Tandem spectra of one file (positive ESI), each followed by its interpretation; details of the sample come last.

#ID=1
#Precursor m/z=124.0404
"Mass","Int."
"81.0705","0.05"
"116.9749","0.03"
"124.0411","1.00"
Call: The ion is C6H6NO2+. This scan alone may not settle the call. Elutes at 498 s.

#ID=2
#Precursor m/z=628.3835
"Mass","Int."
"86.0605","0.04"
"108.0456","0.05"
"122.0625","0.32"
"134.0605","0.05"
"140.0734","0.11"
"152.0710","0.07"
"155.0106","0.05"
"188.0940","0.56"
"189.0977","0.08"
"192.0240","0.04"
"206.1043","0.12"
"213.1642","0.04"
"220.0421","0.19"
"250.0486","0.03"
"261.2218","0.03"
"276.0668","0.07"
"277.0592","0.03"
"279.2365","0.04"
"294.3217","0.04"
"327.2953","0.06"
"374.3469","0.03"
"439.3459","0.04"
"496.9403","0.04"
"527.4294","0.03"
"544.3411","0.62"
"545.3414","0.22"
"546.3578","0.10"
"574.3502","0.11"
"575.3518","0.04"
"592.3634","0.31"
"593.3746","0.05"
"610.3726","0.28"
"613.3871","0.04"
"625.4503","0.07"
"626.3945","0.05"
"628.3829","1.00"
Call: Losses from the precursor: H2O to 610.3726, 2 H2O to 592.3634, 3 H2O to 574.3502. Small ions: 86.0605 C4H8NO+. No confident formula. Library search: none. Elutes at 499 s.

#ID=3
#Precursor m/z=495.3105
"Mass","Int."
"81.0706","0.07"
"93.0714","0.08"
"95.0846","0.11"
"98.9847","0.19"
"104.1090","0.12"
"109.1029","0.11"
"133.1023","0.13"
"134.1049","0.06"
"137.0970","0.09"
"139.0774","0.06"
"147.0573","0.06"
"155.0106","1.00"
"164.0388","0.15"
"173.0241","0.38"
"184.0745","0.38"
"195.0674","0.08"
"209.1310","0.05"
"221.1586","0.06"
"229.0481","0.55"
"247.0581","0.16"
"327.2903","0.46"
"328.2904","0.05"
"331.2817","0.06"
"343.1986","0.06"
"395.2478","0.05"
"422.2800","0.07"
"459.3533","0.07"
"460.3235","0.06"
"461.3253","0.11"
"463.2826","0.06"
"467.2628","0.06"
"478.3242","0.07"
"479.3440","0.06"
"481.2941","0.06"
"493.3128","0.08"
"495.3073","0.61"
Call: Losses from the precursor: H2S to 461.3253. Small ions: 109.1029 C8H13+, 104.1090 C5H14NO+, 93.0714 C7H9+. No confident formula. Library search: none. Elutes at 499 s.

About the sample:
Organism or sample type: Mus musculus
Acquired on: maXis
Genotype: Cd8a knockout
Extract: ethanol-water (9:1)
Health: NASH, HCC, CD8KO
Time: 11 months
Treatment: high-fat diet
Strain: C57Bl/6
Method: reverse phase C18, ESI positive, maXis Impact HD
Antibiotics: none
Material: feces
Data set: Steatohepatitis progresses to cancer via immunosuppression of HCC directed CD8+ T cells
